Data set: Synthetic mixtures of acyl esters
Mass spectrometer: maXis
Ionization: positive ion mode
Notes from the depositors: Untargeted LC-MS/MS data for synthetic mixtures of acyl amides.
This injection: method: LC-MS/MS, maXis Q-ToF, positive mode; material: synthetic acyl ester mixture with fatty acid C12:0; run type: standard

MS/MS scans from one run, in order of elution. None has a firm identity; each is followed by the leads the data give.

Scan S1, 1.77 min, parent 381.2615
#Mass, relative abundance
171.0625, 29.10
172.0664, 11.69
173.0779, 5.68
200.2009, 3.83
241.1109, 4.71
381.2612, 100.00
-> Ion formula probably C20H38NaO5+. A better scan would help confirm this.
Annotated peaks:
- m/z 171.0625 C6H12NaO4+
- m/z 173.0779 C6H14NaO4+
- m/z 381.2612 precursor

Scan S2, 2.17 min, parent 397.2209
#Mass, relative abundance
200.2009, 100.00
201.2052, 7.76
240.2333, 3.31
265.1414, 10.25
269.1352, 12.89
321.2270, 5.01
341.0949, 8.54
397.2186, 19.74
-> The ion is C19H34NaO7+. A better scan would help confirm this. Much of the strong signal is not assigned to this ion.

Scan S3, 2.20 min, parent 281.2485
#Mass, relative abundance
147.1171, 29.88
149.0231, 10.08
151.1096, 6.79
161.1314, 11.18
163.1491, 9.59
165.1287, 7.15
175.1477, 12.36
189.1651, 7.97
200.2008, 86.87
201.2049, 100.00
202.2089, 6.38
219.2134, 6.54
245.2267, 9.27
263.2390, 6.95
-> C18H33O2+; most likely C18H32O2 as [M+H]+. No structure assigned. Much of the strong signal is not assigned to this ion.

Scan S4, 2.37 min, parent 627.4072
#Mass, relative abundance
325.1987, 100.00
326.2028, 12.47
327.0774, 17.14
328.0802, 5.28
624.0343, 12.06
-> Ion formula probably C32H60NaO10+.
Annotated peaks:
- m/z 325.1987 C16H30NaO5+

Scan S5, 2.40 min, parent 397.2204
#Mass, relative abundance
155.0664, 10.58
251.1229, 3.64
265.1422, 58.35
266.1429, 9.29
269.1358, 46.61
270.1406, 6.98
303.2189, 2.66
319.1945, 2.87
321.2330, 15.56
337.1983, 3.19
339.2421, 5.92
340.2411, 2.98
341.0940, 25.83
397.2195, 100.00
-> C19H34NaO7+; most likely C19H34O7 as [M+Na]+. No structure assigned.

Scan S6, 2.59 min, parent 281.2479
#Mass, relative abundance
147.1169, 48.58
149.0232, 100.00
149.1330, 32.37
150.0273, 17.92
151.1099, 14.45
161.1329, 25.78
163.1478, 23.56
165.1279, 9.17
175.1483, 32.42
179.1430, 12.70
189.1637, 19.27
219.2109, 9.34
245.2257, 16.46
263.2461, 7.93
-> Ion formula probably C18H33O2+. A better scan would help confirm this. Much of the strong signal is not assigned to this ion.

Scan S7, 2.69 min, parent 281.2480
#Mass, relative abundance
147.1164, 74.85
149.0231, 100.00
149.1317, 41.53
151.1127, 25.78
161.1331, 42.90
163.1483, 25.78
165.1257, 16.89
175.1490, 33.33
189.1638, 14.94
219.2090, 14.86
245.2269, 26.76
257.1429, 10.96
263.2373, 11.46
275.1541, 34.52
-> Ion formula probably C18H33O2+. A better scan would help confirm this. Much of the strong signal is not assigned to this ion.

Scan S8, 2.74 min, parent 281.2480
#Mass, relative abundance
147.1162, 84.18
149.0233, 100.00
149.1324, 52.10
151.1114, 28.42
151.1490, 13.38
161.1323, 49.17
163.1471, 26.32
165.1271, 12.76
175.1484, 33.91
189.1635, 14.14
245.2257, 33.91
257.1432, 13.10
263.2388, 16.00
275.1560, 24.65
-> Ion formula probably C18H33O2+. A better scan would help confirm this. Much of the strong signal is not assigned to this ion.

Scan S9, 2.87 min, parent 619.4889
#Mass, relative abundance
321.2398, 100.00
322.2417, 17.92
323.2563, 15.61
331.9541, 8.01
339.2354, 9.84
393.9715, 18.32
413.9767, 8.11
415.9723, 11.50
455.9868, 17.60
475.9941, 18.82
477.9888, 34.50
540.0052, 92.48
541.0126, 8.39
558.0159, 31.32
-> The ion is C36H68NaO6+. Much of the strong signal is not assigned to this ion.

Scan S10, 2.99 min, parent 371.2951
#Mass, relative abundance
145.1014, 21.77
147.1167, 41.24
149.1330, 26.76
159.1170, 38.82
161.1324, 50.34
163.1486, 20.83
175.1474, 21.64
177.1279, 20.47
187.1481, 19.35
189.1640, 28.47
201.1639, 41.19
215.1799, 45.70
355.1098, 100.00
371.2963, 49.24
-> Ion formula probably C25H39O2+.
Annotated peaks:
- m/z 145.1014 C11H13+
- m/z 147.1167 C11H15+
- m/z 149.1330 C11H17+
- m/z 159.1170 C12H15+
- m/z 161.1324 C12H17+
- m/z 163.1486 C12H19+
- m/z 175.1474 C13H19+
- m/z 177.1279 C12H17O+
- m/z 187.1481 C14H19+
- m/z 189.1640 C14H21+
- m/z 201.1639 C15H21+
- m/z 215.1799 C16H23+
- m/z 371.2963 precursor

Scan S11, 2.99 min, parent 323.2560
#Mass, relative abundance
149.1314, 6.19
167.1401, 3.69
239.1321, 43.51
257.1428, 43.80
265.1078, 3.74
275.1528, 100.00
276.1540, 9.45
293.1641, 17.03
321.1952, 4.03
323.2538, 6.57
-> Ion formula probably C18H36NaO3+. Another ion of the same compound would help confirm this. Much of the strong signal is not assigned to this ion.

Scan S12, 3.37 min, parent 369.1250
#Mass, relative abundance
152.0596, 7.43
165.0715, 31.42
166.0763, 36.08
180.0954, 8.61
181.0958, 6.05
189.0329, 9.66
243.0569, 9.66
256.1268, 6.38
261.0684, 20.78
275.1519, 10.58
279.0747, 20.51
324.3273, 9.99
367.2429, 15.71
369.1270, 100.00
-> The ion is C21H22O4P+. A better scan would help confirm this.

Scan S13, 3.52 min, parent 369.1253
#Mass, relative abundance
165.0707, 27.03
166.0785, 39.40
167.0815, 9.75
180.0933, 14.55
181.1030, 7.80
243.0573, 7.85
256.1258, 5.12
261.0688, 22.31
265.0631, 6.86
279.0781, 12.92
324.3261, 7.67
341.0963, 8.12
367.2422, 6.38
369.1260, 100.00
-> C21H22O4P+; most likely C21H21O4P as [M+H]+. No structure assigned.
Candidates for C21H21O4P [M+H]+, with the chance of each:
- 0.21 Tri-o-tolyl phosphate, Cc1ccccc1OP(=O)(Oc1ccccc1C)Oc1ccccc1C
- 0.15 Tris(4-methylphenyl) phosphate, Cc1ccc(OP(=O)(Oc2ccc(C)cc2)Oc2ccc(C)cc2)cc1
- 0.11 Tri-m-Tolyl Phosphate, Cc1cccc(OP(=O)(Oc2cccc(C)c2)Oc2cccc(C)c2)c1
- 0.03 Cc1ccc(OP(=O)(Oc2cccc(C)c2)Oc2cccc(C)c2)cc1
- 0.50 none of these
Annotated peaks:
- m/z 165.0707 C13H9+
- m/z 166.0785 C13H10+•
- m/z 180.0933 C14H12+•
- m/z 265.0631 C13H14O4P+
- m/z 279.0781 C14H16O4P+ (C7H6 lost)
- m/z 369.1260 precursor

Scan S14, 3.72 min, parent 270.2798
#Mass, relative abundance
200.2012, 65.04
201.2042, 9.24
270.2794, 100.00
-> C17H36NO+; most likely C17H35NO as [M+H]+. No structure assigned.
Candidates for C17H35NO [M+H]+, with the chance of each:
- 0.30 amylamine-C12:0, CCCCCCCCCCCC(=O)NCCCCC
- 0.70 none of these
Annotated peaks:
- m/z 200.2012 C12H26NO+ (C5H10 lost)
- m/z 270.2794 precursor

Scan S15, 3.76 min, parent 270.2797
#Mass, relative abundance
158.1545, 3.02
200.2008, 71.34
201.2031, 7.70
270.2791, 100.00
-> C17H36NO+; most likely C17H35NO as [M+H]+. No structure assigned.
Candidates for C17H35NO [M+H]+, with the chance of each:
- 0.30 amylamine-C12:0, CCCCCCCCCCCC(=O)NCCCCC
- 0.70 none of these
Annotated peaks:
- m/z 158.1545 C9H20NO+
- m/z 200.2008 C12H26NO+ (C5H10 lost)
- m/z 270.2791 precursor

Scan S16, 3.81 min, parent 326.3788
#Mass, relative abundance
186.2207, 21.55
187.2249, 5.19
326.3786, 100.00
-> Tentatively Didecyl-dimethylammonium, CCCCCCCCCC[N+](C)(C)CCCCCCCCCC or a related isomer (C22H48N, [M]+). A better scan would help confirm this.
Candidates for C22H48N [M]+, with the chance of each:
- 0.67 Didecyl-dimethylammonium, CCCCCCCCCC[N+](C)(C)CCCCCCCCCC
- 0.33 none of these
Annotated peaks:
- m/z 186.2207 C12H28N+
- m/z 326.3786 precursor

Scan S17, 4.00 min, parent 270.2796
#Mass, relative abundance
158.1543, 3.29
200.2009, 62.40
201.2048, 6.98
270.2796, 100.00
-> C17H36NO+; most likely C17H35NO as [M+H]+. No structure assigned. Likely class: Fatty Acyls.
Candidates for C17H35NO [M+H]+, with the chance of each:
- 0.30 amylamine-C12:0, CCCCCCCCCCCC(=O)NCCCCC
- 0.70 none of these
Annotated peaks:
- m/z 158.1543 C9H20NO+
- m/z 200.2009 C12H26NO+ (C5H10 lost)
- m/z 270.2796 precursor

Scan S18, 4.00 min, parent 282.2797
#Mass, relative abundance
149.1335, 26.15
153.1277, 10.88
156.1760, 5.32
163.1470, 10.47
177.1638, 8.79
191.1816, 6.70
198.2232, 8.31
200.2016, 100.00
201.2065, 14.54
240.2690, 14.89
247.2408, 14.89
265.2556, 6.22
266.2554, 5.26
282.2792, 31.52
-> C18H36NO+; most likely C18H35NO as [M+H]+. No structure assigned. A better scan would help confirm this.
Annotated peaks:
- m/z 153.1277 C10H17O+
- m/z 200.2016 C12H26NO+ (C6H10 lost)
- m/z 240.2690 C16H34N+ (C2H2O lost)
- m/z 282.2792 precursor

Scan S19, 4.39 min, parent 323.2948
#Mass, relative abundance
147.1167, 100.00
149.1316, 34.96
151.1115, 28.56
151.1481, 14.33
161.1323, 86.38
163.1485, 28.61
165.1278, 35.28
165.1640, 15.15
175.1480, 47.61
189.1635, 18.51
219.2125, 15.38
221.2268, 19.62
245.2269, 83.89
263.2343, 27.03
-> A weak lead: FA 18:2 ester of isopropanol, C21H38O2, [M+H]+.
Annotated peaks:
- m/z 147.1167 C11H15+
- m/z 149.1316 C11H17+
- m/z 151.1115 C10H15O+
- m/z 151.1481 C11H19+
- m/z 161.1323 C12H17+
- m/z 163.1485 C12H19+
- m/z 165.1278 C11H17O+
- m/z 165.1640 C12H21+
- m/z 175.1480 C13H19+
- m/z 221.2268 C16H29+
- m/z 245.2269 C18H29+ (C3H10O2 lost)

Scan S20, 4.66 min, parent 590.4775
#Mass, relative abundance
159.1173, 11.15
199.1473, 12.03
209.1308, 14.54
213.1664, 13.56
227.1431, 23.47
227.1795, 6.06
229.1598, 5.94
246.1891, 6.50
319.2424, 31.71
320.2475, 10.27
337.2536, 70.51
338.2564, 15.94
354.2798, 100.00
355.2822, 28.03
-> The ion is C36H64NO5+.

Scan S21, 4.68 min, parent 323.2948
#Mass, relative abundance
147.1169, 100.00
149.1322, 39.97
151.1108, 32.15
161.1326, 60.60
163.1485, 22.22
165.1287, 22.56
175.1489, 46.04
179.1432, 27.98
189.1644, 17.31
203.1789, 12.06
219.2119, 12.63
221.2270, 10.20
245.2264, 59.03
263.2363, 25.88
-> A weak lead: FA 18:2 ester of isopropanol, C21H38O2, [M+H]+.
Annotated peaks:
- m/z 147.1169 C11H15+
- m/z 149.1322 C11H17+
- m/z 151.1108 C10H15O+
- m/z 161.1326 C12H17+
- m/z 163.1485 C12H19+
- m/z 175.1489 C13H19+
- m/z 179.1432 C12H19O+
- m/z 221.2270 C16H29+
- m/z 245.2264 C18H29+ (C3H10O2 lost)
- m/z 263.2363 C18H31O+ (C3H8O lost)

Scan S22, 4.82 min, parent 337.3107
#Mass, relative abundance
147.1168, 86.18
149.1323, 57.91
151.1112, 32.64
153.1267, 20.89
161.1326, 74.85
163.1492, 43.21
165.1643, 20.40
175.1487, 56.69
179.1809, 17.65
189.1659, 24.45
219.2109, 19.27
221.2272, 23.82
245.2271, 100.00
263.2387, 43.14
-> C22H41O2+; most likely C22H40O2 as [M+H]+. No structure assigned.
Annotated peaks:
- m/z 147.1168 C11H15+
- m/z 149.1323 C11H17+
- m/z 151.1112 C10H15O+
- m/z 153.1267 C10H17O+
- m/z 161.1326 C12H17+
- m/z 165.1643 C12H21+
- m/z 175.1487 C13H19+
- m/z 219.2109 C16H27+
- m/z 221.2272 C16H29+

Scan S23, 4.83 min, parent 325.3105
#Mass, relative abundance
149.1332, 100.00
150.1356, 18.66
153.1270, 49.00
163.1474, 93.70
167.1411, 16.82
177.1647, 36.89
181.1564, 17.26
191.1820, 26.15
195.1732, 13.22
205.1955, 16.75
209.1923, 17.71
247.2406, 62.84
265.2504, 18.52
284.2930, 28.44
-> C21H41O2+; most likely C21H40O2 as [M+H]+. No structure assigned. A better scan would help confirm this.
Annotated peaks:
- m/z 149.1332 C11H17+
- m/z 153.1270 C10H17O+
- m/z 163.1474 C12H19+
- m/z 177.1647 C13H21+

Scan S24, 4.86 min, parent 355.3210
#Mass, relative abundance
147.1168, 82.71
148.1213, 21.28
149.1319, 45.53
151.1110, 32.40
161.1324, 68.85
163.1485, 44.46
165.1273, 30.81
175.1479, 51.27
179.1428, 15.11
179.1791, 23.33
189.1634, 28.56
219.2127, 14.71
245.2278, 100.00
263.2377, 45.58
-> C22H43O3+; most likely C22H42O3 as [M+H]+. No structure assigned.
Annotated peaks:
- m/z 147.1168 C11H15+
- m/z 149.1319 C11H17+
- m/z 151.1110 C10H15O+
- m/z 161.1324 C12H17+
- m/z 163.1485 C12H19+
- m/z 165.1273 C11H17O+
- m/z 175.1479 C13H19+
- m/z 179.1428 C12H19O+
- m/z 179.1791 C13H23+
- m/z 189.1634 C14H21+

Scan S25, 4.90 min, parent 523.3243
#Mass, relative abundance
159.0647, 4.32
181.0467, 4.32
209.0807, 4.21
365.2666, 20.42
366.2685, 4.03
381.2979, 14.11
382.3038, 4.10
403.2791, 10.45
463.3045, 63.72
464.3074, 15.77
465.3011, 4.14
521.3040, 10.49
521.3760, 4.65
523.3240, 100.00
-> Tentatively 2,3-diacetyloxypropyl 12-acetyloxyoctadecanoate, CCCCCCC(CCCCCCCCCCC(=O)OCC(COC(C)=O)OC(C)=O)OC(C)=O or a related isomer (C27H48O8, [M+Na]+).
Candidates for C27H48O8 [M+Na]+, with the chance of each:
- 0.37 2,3-diacetyloxypropyl 12-acetyloxyoctadecanoate, CCCCCCC(CCCCCCCCCCC(=O)OCC(COC(C)=O)OC(C)=O)OC(C)=O
- 0.07 1,3-diacetyloxypropan-2-yl 12-acetyloxyoctadecanoate, CCCCCCC(CCCCCCCCCCC(=O)OC(COC(C)=O)COC(C)=O)OC(C)=O
- 0.06 CCCCCCCC(CCCCCCCCCC(=O)OCC(COC(C)=O)OC(C)=O)OC(C)=O
- 0.03 2,3-diacetyloxypropyl 3-acetyloxyoctadecanoate, CCCCCCCCCCCCCCCC(CC(=O)OCC(COC(C)=O)OC(C)=O)OC(C)=O
- 0.47 none of these
Annotated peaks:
- m/z 159.0647 C7H11O4+
- m/z 181.0467 C7H10NaO4+
- m/z 209.0807 C11H13O4+
- m/z 365.2666 C20H38NaO4+
- m/z 381.2979 C21H42NaO4+
- m/z 523.3240 precursor

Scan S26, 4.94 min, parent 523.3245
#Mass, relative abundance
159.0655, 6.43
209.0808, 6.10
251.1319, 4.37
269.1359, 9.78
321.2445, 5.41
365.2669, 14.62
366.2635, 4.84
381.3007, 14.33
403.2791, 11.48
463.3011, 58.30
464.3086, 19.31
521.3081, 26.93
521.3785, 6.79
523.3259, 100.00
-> The ion is C27H48NaO8+.

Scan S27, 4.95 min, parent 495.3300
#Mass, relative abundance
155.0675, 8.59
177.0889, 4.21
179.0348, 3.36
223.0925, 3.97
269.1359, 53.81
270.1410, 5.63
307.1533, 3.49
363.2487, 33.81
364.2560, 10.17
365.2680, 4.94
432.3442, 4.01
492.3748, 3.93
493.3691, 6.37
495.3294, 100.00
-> C26H48NaO7+; most likely C26H48O7 as [M+Na]+. No structure assigned. A better scan would help confirm this.
Annotated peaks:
- m/z 155.0675 C6H12NaO3+
- m/z 177.0889 C9H14NaO2+
- m/z 179.0348 C9H7O4+
- m/z 269.1359 C12H22NaO5+
- m/z 365.2680 C22H37O4+
- m/z 495.3294 precursor

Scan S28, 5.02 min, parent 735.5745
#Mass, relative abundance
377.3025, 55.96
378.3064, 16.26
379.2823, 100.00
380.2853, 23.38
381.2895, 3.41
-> The ion is C42H80NaO8+. A better scan would help confirm this.
Annotated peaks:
- m/z 377.3025 C22H42NaO3+
- m/z 379.2823 C21H40NaO4+

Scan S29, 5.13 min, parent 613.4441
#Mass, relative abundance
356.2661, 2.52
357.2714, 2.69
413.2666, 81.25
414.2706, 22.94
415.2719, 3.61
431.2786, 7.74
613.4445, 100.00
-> Tentatively cholic acid-C12:0, CCCCCCCCCCCC(=O)OC1CCC2(C)C(C1)CC(O)C1C2CC(O)C2(C)C(C(C)CCC(=O)O)CCC12 or a related isomer (C36H62O6, [M+Na]+). Likely class: Steroids and steroid derivatives.
Candidates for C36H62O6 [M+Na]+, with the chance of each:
- 0.65 cholic acid-C12:0, CCCCCCCCCCCC(=O)OC1CCC2(C)C(C1)CC(O)C1C2CC(O)C2(C)C(C(C)CCC(=O)O)CCC12
- 0.03 CCCCCCCCCCCC(=O)OC1CC2CC(O)CCC2(C)C2CC(O)C3(C)C(C(C)CCC(=O)O)CCC3C12 (in silico)
- 0.32 none of these
Annotated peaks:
- m/z 413.2666 C24H38NaO4+
- m/z 431.2786 C26H39O5+
- m/z 613.4445 precursor
